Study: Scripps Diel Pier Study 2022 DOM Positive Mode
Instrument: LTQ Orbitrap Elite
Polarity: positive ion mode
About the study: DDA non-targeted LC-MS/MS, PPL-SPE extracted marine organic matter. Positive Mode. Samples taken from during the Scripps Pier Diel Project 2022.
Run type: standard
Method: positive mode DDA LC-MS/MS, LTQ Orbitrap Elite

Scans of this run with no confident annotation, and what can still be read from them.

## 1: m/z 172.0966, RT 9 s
strong (>30%): 172.0972 [C8H14NO3+ precursor] 83.0485 [C5H7O+ (C3H7NO2 lost)]
medium (5-30%): 127.0750 [C7H11O2+ (CH3NO lost)] 144.1013 [C7H14NO2+ (CO lost)] 128.0706 [C6H10NO2+ (C2H4O lost)]
weak (<5%): 167.9217 69.0724 64.0133 62.0620 110.8554
Annotation: Ion C8H14NO3+, likely [M+H]+ of C8H13NO3; structure open. Estimated probability 0.83.
Ranked candidates for C8H13NO3 [M+H]+: 1,4-dioxa-8-azaspiro[4.5]decane-8-carbaldehyde, O=CN1CCC2(CC1)OCCO2 (0.35); 1,4-dioxa-9-azaspiro[4.5]decane-9-carbaldehyde, O=CN1CCCC2(C1)OCCO2 (0.07); something else (0.58)

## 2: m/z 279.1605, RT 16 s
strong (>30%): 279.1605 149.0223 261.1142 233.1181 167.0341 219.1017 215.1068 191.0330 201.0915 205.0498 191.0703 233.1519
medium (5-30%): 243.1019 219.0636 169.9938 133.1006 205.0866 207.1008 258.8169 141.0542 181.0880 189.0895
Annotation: Mass differences fit C2H6O to 233.1181. Fragments with one fitting formula: 141.0542 C7H9O3+, 133.1006 C10H13+.

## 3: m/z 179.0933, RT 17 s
strong (>30%): 137.0816 [C6H9N4+ (C2H2O lost)] 179.0926 [C8H11N4O+ precursor]
weak (<5%): 95.0598 151.0752 151.0388 161.0962 133.1009
Annotation: Ion C8H11N4O+, likely [M+H]+ of C8H10N4O; structure open. Estimated probability 0.88.

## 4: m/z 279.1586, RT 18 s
strong (>30%): 279.1596 [C16H23O4+ precursor] 261.1110 149.0224 [C8H5O3+ (C8H18O lost)] 233.1158 [C14H17O3+ (C2H6O lost)] 219.0615 233.0795 205.0846 [C12H13O3+ (C4H10O lost)] 191.0685 [C11H11O3+ (C5H12O lost)] 261.1472 [C16H21O3+ (H2O lost)] 167.0327 [C8H7O4+ (C8H16 lost)] 191.1051 [C12H15O2+ (C4H8O2 lost)] 219.1008 [C13H15O3+ (C3H8O lost)] 201.0895 [C13H13O2+ (C3H10O2 lost)] 177.0895 [C11H13O2+ (C5H10O2 lost)] 187.1098 173.0950 [C12H13O+ (C4H10O3 lost)] 215.1057 [C14H15O2+ (C2H8O2 lost)] 205.1217 [C13H17O2+ (C3H6O2 lost)] 233.1519 [C15H21O2+ (CH2O2 lost)] 163.0739 [C10H11O2+ (C6H12O2 lost)] 247.0926 135.0789 [C9H11O+ (C7H12O3 lost)]
Annotation: Ion C16H23O4+, likely [M+H]+ of C16H22O4; structure open. Estimated probability 0.98.
Ranked candidates for C16H22O4 [M+H]+: Dibutyl phthalate, CCCCOC(=O)c1ccccc1C(=O)OCCCC (0.16); Dibutyl terephthalate, CCCCOC(=O)c1ccc(C(=O)OCCCC)cc1 (0.05); something else (0.79)

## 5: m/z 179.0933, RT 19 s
strong (>30%): 137.0814 [C6H9N4+ (C2H2O lost)] 179.0915 [C8H11N4O+ precursor]
weak (<5%): 95.0596 151.0753 151.0386 161.0585 133.1002 161.0951 161.0810
Annotation: Ion C8H11N4O+, likely [M+H]+ of C8H10N4O; structure open. Estimated probability 0.88.

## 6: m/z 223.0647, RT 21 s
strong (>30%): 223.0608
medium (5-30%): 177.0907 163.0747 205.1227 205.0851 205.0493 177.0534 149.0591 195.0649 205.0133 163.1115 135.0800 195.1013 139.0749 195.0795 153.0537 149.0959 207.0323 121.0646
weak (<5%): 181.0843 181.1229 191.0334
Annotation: Likely calcium adduct ion: CaC10H15O3+. Estimated probability 0.66.

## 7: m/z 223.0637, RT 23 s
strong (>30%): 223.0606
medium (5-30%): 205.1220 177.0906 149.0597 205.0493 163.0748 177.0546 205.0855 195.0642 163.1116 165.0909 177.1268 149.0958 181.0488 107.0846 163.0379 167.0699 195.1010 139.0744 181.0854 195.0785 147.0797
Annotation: Fragments with one fitting formula: 107.0846 C8H11+.

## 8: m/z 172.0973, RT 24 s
strong (>30%): 172.0972 [C8H14NO3+ precursor] 83.0486 [C5H7O+ (C3H7NO2 lost)]
medium (5-30%): 127.0746 [C7H11O2+ (CH3NO lost)] 144.1012 [C7H14NO2+ (CO lost)] 128.0702 [C6H10NO2+ (C2H4O lost)]
weak (<5%): 126.0273 63.9976 169.9403 89.0557 103.9932 78.0751 111.9624
Annotation: Ion C8H14NO3+, likely [M+H]+ of C8H13NO3; structure open. Estimated probability 0.83.
Ranked candidates for C8H13NO3 [M+H]+: 1,4-dioxa-8-azaspiro[4.5]decane-8-carbaldehyde, O=CN1CCC2(CC1)OCCO2 (0.35); 1,4-dioxa-9-azaspiro[4.5]decane-9-carbaldehyde, O=CN1CCCC2(C1)OCCO2 (0.07); something else (0.58)

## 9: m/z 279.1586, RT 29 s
strong (>30%): 279.1600 [C16H23O4+ precursor] 261.1101 233.1151 [C14H17O3+ (C2H6O lost)] 167.0334 [C8H7O4+ (C8H16 lost)] 219.0632 219.1015 261.0751 205.0859 [C12H13O3+ (C4H10O lost)] 173.0961 [C12H13O+ (C4H10O3 lost)] 149.0232 [C8H5O3+ (C8H18O lost)] 161.0958 [C11H13O+ (C5H10O3 lost)] 233.0811 209.0804 [C11H13O4+ (C5H10 lost)] 261.1480 [C16H21O3+ (H2O lost)] 177.0905 [C11H13O2+ (C5H10O2 lost)] 219.0266
medium (5-30%): 163.0746 [C10H11O2+ (C6H12O2 lost)] 201.0898 [C13H13O2+ (C3H10O2 lost)] 153.0539 [C8H9O3+ (C8H14O lost)] 125.0591 [C7H9O2+ (C9H14O2 lost)] 221.0801 [C12H13O4+ (C4H10 lost)] 205.1217 [C13H17O2+ (C3H6O2 lost)]
Annotation: Ion C16H23O4+, likely [M+H]+ of C16H22O4; structure open. Estimated probability 0.85.
Ranked candidates for C16H22O4 [M+H]+: Diisobutyl phthalate, CC(C)COC(=O)c1ccccc1C(=O)OCC(C)C (0.13); CC(C)=CCC1=C(O)C(O)(CC=C(C)C)C(=O)C=C1O (0.04); something else (0.83)

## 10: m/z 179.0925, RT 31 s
strong (>30%): 137.0815 [C6H9N4+ (C2H2O lost)] 179.0924 [C8H11N4O+ precursor]
medium (5-30%): 151.0750
weak (<5%): 161.0962 137.0604 151.0385 95.0597 161.0591 133.1007 133.0640 123.0437
Annotation: Best ion formula, uncertain: C8H11N4O+. Estimated probability 0.82.

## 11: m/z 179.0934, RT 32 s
strong (>30%): 137.0816 [C6H9N4+ (C2H2O lost)] 179.0914 [C8H11N4O+ precursor]
weak (<5%): 95.0597 [C5H7N2+ (C3H4N2O lost)] 151.0748 161.0950 151.0391 133.1008 161.0594 137.0613 133.0640 151.1108
Annotation: Best ion formula, uncertain: C8H11N4O+. Estimated probability 0.82.

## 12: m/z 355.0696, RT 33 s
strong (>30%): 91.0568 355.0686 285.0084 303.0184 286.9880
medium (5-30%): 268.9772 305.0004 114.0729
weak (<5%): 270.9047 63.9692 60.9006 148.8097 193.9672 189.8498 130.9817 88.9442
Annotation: Likely inorganic or metal-containing ion. This scan alone may not settle the call. Estimated probability 0.78.

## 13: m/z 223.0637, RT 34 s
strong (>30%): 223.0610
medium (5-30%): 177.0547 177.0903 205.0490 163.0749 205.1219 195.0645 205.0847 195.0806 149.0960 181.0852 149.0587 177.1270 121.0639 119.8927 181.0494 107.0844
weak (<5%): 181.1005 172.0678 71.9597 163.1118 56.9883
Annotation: Likely calcium adduct ion: CaC10H15O3+. Estimated probability 0.66.

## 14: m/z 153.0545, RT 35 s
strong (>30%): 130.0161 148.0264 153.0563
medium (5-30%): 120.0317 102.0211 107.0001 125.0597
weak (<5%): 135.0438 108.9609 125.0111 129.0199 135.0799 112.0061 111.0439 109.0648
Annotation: Best ion formula, uncertain: C8H9O3+. This scan alone may not settle the call. Some main peaks are unassigned, so the spectrum may be mixed.

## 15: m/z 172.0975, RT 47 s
strong (>30%): 172.0966 [C8H14NO3+ precursor] 83.0486 [C5H7O+ (C3H7NO2 lost)]
medium (5-30%): 127.0747 [C7H11O2+ (CH3NO lost)] 144.1013 [C7H14NO2+ (CO lost)] 128.0700 [C6H10NO2+ (C2H4O lost)] 98.0594 [C5H8NO+ (C3H6O2 lost)]
weak (<5%): 166.9868 100.0751 [C5H10NO+ (C3H4O2 lost)] 148.9766 154.0858 [C8H12NO2+ (H2O lost)] 110.0600 [C6H8NO+ (C2H6O2 lost)] 113.0596 [C6H9O2+ (C2H5NO lost)] 148.9436 130.0486 112.0759 126.0551 96.0443
Annotation: Ion C8H14NO3+, likely [M+H]+ of C8H13NO3; structure open. Estimated probability 0.84.
Ranked candidates for C8H13NO3 [M+H]+: 1,4-dioxa-8-azaspiro[4.5]decane-8-carbaldehyde, O=CN1CCC2(CC1)OCCO2 (0.36); 1,4-dioxa-9-azaspiro[4.5]decane-9-carbaldehyde, O=CN1CCCC2(C1)OCCO2 (0.07); something else (0.57)
